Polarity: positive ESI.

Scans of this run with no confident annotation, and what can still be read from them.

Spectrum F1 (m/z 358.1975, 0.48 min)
- 98.059 44
- 125.071 96 <C6H9N2O+>
- 165.102 178 <C9H13N2O+>
- 167.117 189 <C9H15N2O+>
- 193.097 99 <C10H13N2O2+>
- 195.113 1000 <C10H15N2O2+>
- 196.115 131
- 213.122 58
- 264.066 45
- 269.186 108 <C14H25N2O3+ loss of C2H3NO3>
- 304.166 257 <C16H22N3O3+ loss of 3 H2O>
- 305.163 40
Assignment: Best ion formula, uncertain: C16H28N3O6+.

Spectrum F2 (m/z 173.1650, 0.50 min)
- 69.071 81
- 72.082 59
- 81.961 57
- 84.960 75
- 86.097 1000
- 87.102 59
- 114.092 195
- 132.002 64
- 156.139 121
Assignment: Precursor loses NH3 to 156.139, C3H9N to 114.092. Formula candidates: C9H21N2O+ (score 0.75, explains 46%). If right, neutral C9H20N2O, [M+H]+. Assuming C9H21N2O+: assigned ions: 156.139 C9H18NO+, 114.092 C6H12NO+, 86.097 C5H12N+. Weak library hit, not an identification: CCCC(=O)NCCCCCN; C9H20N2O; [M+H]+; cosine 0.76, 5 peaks.

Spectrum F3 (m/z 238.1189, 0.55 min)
- 70.066 211 <C4H8N+>
- 97.076 44 <C5H9N2+>
- 98.060 388 <C5H8NO+>
- 122.097 123 <C8H12N+>
- 125.071 806 <C6H9N2O+>
- 126.075 57
- 151.050 43 <C7H7N2O2+ loss of C4H9NO>
- 154.073 207 <C7H10N2O2+•>
- 167.118 601 <C9H15N2O+ loss of C2HNO2>
- 168.123 48
- 192.088 48
- 195.113 1000 <C10H15N2O2+ loss of HNCO>
- 196.116 112
Assignment: Best ion formula, uncertain: C11H16N3O3+.

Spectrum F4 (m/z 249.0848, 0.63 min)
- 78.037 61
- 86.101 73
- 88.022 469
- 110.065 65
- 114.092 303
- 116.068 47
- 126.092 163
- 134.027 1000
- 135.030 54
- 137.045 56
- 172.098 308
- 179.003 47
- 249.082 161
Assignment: The ion is C10H14N2NaO4+. This ion alone may not settle the call. Some main peaks are unassigned, so the spectrum may be mixed.

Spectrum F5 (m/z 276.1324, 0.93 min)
- 116.072 51
- 119.049 114 <C8H7O+>
- 136.075 256 <C8H10NO+>
- 185.014 56
- 203.018 77
- 276.132 1000 <precursor>
Assignment: Best ion formula, uncertain: C12H19N3NaO3+.

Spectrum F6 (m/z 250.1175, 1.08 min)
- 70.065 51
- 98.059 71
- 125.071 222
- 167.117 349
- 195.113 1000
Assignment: Small ions: 70.065 C4H8N+. Formula candidates: C12H16N3O3+ (score 0.19, explains 83%). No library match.

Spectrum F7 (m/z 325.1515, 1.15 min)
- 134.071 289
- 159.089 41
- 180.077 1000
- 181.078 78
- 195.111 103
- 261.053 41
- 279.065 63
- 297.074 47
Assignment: Small ions: 134.071 C7H8N3+. Formula candidates: C14H21N4O5+ (score 0.15, explains 65%). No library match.

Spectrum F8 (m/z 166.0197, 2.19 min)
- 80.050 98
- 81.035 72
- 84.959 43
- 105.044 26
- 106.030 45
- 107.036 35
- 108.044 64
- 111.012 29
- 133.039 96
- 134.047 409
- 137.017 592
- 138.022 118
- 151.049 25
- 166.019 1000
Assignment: No formula scored well. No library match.

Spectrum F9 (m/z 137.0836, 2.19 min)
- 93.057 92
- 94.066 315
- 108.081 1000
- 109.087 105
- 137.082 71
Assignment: Small ions: 108.081 C7H10N+, 94.066 C6H8N+. No formula scored well. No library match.

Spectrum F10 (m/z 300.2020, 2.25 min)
- 89.061 106
- 130.065 1000
- 131.068 64
- 133.086 125 <C6H13O3+>
- 135.056 335
- 136.076 474
- 137.083 243
- 141.101 137
- 154.087 76 <C8H12NO2+>
- 158.116 47
- 168.048 922
- 169.059 52
- 169.093 45
- 170.061 127
- 188.070 61
- 211.105 59
- 266.090 59
- 269.116 70
Assignment: Best ion formula, uncertain: C12H30NO7+. The call may need more than this one scan.

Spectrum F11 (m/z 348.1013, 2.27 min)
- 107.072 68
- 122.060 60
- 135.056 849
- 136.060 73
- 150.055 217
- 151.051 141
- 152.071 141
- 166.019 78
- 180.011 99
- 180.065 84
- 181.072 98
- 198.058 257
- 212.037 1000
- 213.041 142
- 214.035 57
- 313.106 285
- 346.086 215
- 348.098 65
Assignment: Formula candidates: C16H18N3O4S+ (score 0.83, explains 85%). If right, neutral C16H17N3O4S, [M+H]+. Assuming C16H18N3O4S+: fragment formulas: 212.037 C9H10NO3S+, 198.058 C9H12NO2S+, 180.065 C9H10NO3+, 180.011 C8H6NO2S+, 152.071 C8H10NO2+, 151.051 C7H7N2O2+, 150.055 C8H8NO2+, 135.056 C7H7N2O+, 122.060 C7H8NO+. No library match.

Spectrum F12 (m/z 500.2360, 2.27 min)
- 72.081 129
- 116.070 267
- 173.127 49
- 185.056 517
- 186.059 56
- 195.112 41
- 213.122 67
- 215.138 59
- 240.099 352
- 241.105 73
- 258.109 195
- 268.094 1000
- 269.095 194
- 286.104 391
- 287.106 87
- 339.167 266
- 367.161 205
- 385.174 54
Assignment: Small ions: 116.070 C5H10NO2+, 72.081 C4H10N+. No formula scored well. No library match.

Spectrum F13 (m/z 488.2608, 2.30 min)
- 183.149 152 <C10H19N2O+>
- 196.097 183 <C10H14NO3+>
- 211.143 104
- 212.128 188 <C11H18NO3+>
- 214.109 409 <C10H16NO4+>
- 232.118 1000 <C10H18NO5+>
- 233.120 103
- 261.159 117 <C15H21N2O2+>
- 263.177 267 <C15H23N2O2+>
- 307.164 181 <C16H23N2O4+>
- 309.183 404 <C16H25N2O4+>
- 310.186 92
- 337.177 209 <C17H25N2O5+>
- 355.186 198 <C17H27N2O6+>
- 404.217 243 <C21H30N3O5+ loss of CH8O4>
- 434.226 119
- 452.240 730 <C22H34N3O7+ loss of 2 H2O>
- 453.242 219
Assignment: Likely formula C22H37N3O9 ([M+H]+, ion C22H38N3O9+).

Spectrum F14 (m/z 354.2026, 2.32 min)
- 108.081 126 <C7H10N+>
- 136.076 190 <C8H10NO+>
- 153.102 65 <C8H13N2O+>
- 178.122 388 <C11H16NO+>
- 193.169 61 <C12H21N2+>
- 198.076 41 <C9H12NO4+>
- 206.118 63 <C12H16NO2+>
- 221.165 1000 <C13H21N2O+>
- 222.168 127
- 249.160 66 <C14H21N2O2+>
- 311.160 48 <C15H23N2O5+ loss of C2H5N>
Assignment: Best ion formula, uncertain: C17H28N3O5+.

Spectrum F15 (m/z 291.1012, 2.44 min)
- 100.022 342 <C4H6NS+>
- 102.091 67 <C5H12NO+>
- 105.001 108 <C3H5O2S+>
- 141.103 60 <C7H13N2O+>
- 144.082 78 <C10H10N+>
- 145.050 96 <C6H9O4+>
- 146.027 1000 <C5H8NO2S+>
- 147.029 54
- 202.107 92 <C9H16NO4+ loss of C2H3NOS>
Assignment: Likely formula C11H18N2O5S ([M+H]+, ion C11H19N2O5S+). Class: Carboxylic acids and derivatives.
Possible structures for C11H18N2O5S [M+H]+ (probability): 17% CC(C)C(NC(=O)C1(C)NC(C(=O)O)CS1)C(=O)O (in silico) | 3% CC(C)C(NC(=O)C1CSCC(C(=O)O)N1)C(=O)O (in silico) | 80% other
